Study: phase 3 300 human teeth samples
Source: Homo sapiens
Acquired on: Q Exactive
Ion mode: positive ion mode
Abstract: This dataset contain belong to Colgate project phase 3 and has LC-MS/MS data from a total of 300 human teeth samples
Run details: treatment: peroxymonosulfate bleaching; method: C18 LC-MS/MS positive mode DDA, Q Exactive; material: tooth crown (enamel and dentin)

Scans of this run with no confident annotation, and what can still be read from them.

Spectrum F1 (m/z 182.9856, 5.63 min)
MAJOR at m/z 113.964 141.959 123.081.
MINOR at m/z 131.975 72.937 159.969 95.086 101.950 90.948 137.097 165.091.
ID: Reads as inorganic or metal-containing ion. Estimated probability 0.80.

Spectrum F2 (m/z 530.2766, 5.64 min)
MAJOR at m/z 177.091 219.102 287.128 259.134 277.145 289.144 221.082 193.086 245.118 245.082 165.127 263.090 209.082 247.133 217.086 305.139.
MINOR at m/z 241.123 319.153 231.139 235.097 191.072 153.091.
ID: Ranked ion formulas (unconfirmed): C29H40NO8+ (92% of fragment height). If right, neutral C29H36O8, [M+NH4]+. Under C29H40NO8+: fragment formulas: 305.139 C17H21O5+, 289.144 C17H21O4+, 287.128 C17H19O4+, 277.145 C16H21O4+, 259.134 C16H19O3+, 247.133 C15H19O3+, 245.118 C15H17O3+, 245.082 C14H13O4+, 241.123 C16H17O2+, 235.097 C13H15O4+, 231.139 C15H19O2+, 221.082 C12H13O4+, 219.102 C13H15O3+, 217.086 C13H13O3+, 209.082 C11H13O4+, 193.086 C11H13O3+, 177.091 C11H13O2+, 165.127 C11H17O+, 153.091 C9H13O2+. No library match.

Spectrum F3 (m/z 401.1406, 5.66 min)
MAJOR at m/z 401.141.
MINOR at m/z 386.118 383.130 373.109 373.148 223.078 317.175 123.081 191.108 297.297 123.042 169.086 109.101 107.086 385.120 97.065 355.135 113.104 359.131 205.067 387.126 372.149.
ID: Precursor loses H2O to 383.130, C2H4 to 373.109, C2H2O to 359.131, CH2O2 to 355.135. Small ions: 109.101 C8H13+, 107.086 C8H11+, 97.065 C6H9O+. Formula: undetermined. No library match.

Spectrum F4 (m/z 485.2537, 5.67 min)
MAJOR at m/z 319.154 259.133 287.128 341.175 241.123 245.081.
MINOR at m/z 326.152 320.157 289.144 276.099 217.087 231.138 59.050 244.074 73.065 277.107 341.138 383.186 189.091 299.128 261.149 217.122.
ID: Ion formula probably C28H37O7+. Estimated probability 0.75.
Peaks:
- 59.050 = C3H7O+
- 73.065 = C4H9O+
- 189.091 = C12H13O2+
- 217.087 = C13H13O3+
- 217.122 = C14H17O2+
- 231.138 = C15H19O2+
- 241.123 = C16H17O2+
- 245.081 = C14H13O4+
- 259.133 = C16H19O3+
- 261.149 = C16H21O3+
- 276.099 = C15H16O5+•
- 277.107 = C15H17O5+
- 287.128 = C17H19O4+
- 289.144 = C17H21O4+
- 299.128 = C18H19O4+
- 319.154 = C18H23O5+
- 326.152 = C20H22O4+•
- 341.175 = C21H25O4+
- 383.186 = C23H27O5+

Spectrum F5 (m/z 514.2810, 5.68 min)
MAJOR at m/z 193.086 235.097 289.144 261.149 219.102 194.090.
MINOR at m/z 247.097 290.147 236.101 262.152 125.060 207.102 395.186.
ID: Ion formula probably C29H40NO7+. Estimated probability 0.58.
Peaks:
- 125.060 = C7H9O2+
- 193.086 = C11H13O3+
- 207.102 = C12H15O3+
- 219.102 = C13H15O3+
- 235.097 = C13H15O4+
- 247.097 = C14H15O4+
- 261.149 = C16H21O3+
- 289.144 = C17H21O4+
- 395.186 = C24H27O5+

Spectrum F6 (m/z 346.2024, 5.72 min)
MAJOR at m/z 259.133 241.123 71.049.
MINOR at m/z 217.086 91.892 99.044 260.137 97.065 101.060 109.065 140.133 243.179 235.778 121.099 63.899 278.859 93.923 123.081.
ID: Ion formula probably C20H28NO4+. Estimated probability 0.62.
Possible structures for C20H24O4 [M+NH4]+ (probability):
- (4-butanoyloxy-2,3-dimethylnaphthalen-1-yl) butanoate, CCCC(=O)Oc1c(C)c(C)c(OC(=O)CCC)c2ccccc12 (0.07)
- Cc1c(C)c(OC(=O)C(C)C)c2ccccc2c1OC(=O)C(C)C (0.06)
- CCc1cc(OC(=O)C(C)C)c2ccccc2c1OC(=O)C(C)C (0.03)
- not listed (0.84)
Peaks:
- 71.049 = C4H7O+
- 97.065 = C6H9O+
- 99.044 = C5H7O2+
- 101.060 = C5H9O2+
- 109.065 = C7H9O+
- 217.086 = C13H13O3+
- 241.123 = C16H17O2+
- 259.133 = C16H19O3+ (loss of C4H9NO)

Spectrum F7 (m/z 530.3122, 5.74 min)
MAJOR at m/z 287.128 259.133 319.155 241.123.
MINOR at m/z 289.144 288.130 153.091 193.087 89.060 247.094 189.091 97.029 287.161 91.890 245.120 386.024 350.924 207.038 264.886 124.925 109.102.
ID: Ion C30H44NO7+, likely [M+NH4]+ of C30H40O7; structure open. Estimated probability 0.76.
Peaks:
- 97.029 = C5H5O2+
- 109.102 = C8H13+
- 153.091 = C9H13O2+
- 189.091 = C12H13O2+
- 193.087 = C11H13O3+
- 241.123 = C16H17O2+
- 259.133 = C16H19O3+
- 287.128 = C17H19O4+
- 289.144 = C17H21O4+
- 319.155 = C18H23O5+

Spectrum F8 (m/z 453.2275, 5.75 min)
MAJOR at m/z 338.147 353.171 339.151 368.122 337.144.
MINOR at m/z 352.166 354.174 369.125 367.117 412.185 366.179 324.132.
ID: Ion formula probably C27H33O6+. A better scan would help confirm this. Much of the strong signal is not assigned to this ion.

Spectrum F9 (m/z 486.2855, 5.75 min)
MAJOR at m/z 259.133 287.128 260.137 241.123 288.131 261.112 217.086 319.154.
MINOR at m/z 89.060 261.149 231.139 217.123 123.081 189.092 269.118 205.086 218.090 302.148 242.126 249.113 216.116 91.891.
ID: Ion formula probably C28H40NO6+. Estimated probability 0.80.
Peaks:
- 189.092 = C12H13O2+
- 205.086 = C12H13O3+
- 217.086 = C13H13O3+
- 217.123 = C14H17O2+
- 231.139 = C15H19O2+
- 241.123 = C16H17O2+
- 249.113 = C14H17O4+
- 259.133 = C16H19O3+
- 261.112 = C15H17O4+
- 261.149 = C16H21O3+
- 269.118 = C17H17O3+
- 287.128 = C17H19O4+
- 319.154 = C18H23O5+

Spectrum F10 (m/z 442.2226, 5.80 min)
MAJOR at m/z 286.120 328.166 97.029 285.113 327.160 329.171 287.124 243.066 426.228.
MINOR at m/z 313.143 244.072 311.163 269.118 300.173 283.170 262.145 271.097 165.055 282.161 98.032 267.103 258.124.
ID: Ion C25H32NO6+, likely [M+NH4]+ of C25H28O6; structure open. Estimated probability 0.89.
Peaks:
- 97.029 = C5H5O2+
- 165.055 = C9H9O3+
- 243.066 = C14H11O4+
- 262.145 = C15H20NO3+
- 267.103 = C17H15O3+
- 269.118 = C17H17O3+
- 271.097 = C16H15O4+
- 283.170 = C19H23O2+
- 285.113 = C17H17O4+
- 286.120 = C17H18O4+•
- 300.173 = C19H24O3+•
- 313.143 = C19H21O4+
- 327.160 = C20H23O4+

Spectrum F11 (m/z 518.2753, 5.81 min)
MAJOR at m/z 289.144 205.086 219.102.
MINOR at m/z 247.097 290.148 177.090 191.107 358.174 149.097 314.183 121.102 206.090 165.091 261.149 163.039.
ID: Ion C28H40NO8+, likely [M+NH4]+ of C28H36O8; structure open. Estimated probability 0.85.
Peaks:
- 121.102 = C9H13+
- 149.097 = C10H13O+
- 163.039 = C9H7O3+
- 165.091 = C10H13O2+
- 191.107 = C12H15O2+
- 205.086 = C12H13O3+
- 219.102 = C13H15O3+
- 247.097 = C14H15O4+
- 261.149 = C16H21O3+
- 289.144 = C17H21O4+

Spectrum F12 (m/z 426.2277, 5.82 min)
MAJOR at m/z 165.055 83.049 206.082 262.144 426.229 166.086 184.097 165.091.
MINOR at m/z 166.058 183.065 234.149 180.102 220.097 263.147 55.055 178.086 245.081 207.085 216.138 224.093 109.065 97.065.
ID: Ion formula probably C25H32NO5+. Estimated probability 0.83.
Peaks:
- 55.055 = C4H7+
- 83.049 = C5H7O+
- 97.065 = C6H9O+
- 109.065 = C7H9O+
- 165.055 = C9H9O3+
- 165.091 = C10H13O2+
- 166.086 = C9H12NO2+
- 178.086 = C10H12NO2+
- 180.102 = C10H14NO2+
- 183.065 = C9H11O4+
- 184.097 = C9H14NO3+
- 206.082 = C11H12NO3+
- 220.097 = C12H14NO3+
- 224.093 = C11H14NO4+
- 234.149 = C14H20NO2+
- 245.081 = C14H13O4+
- 262.144 = C15H20NO3+
- 426.229 = precursor

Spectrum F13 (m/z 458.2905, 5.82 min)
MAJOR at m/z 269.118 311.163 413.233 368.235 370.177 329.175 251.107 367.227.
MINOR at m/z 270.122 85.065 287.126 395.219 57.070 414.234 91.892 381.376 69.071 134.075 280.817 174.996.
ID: Ion formula probably C27H40NO5+. Estimated probability 0.63.
Peaks:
- 57.070 = C4H9+
- 69.071 = C5H9+
- 85.065 = C5H9O+
- 251.107 = C17H15O2+
- 269.118 = C17H17O3+
- 329.175 = C20H25O4+
- 367.227 = C24H31O3+ (loss of C3H9NO2)
- 368.235 = C24H32O3+•
- 370.177 = C22H26O5+•
- 413.233 = C25H33O5+ (loss of C2H7N)

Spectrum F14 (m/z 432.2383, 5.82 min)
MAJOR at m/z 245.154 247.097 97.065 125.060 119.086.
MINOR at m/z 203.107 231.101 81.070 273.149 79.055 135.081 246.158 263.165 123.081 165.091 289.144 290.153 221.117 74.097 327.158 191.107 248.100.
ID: Ranked ion formulas (unconfirmed): C24H34NO6+ (94% of fragment height). Under C24H34NO6+: assigned ions: 289.144 C17H21O4+, 273.149 C17H21O3+, 263.165 C16H23O3+, 247.097 C14H15O4+, 245.154 C16H21O2+, 231.101 C14H15O3+, 221.117 C13H17O3+, 203.107 C13H15O2+, 191.107 C12H15O2+, 165.091 C10H13O2+, 135.081 C9H11O+, 125.060 C7H9O2+, 119.086 C9H11+, 97.065 C6H9O+, 81.070 C6H9+, 79.055 C6H7+. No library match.

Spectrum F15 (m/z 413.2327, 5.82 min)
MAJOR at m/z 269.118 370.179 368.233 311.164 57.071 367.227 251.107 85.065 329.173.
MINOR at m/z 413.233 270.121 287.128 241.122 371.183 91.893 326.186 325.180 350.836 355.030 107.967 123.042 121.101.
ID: Ion C25H33O5+, likely [M+H]+ of C25H32O5; structure open. Estimated probability 0.88.
Peaks:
- 57.071 = C4H9+
- 85.065 = C5H9O+
- 121.101 = C9H13+
- 241.122 = C16H17O2+
- 251.107 = C17H15O2+
- 269.118 = C17H17O3+
- 287.128 = C17H19O4+
- 311.164 = C20H23O3+
- 325.180 = C21H25O3+ (loss of C4H8O2)
- 367.227 = C24H31O3+ (loss of CH2O2)
- 370.179 = C22H26O5+•
- 413.233 = precursor
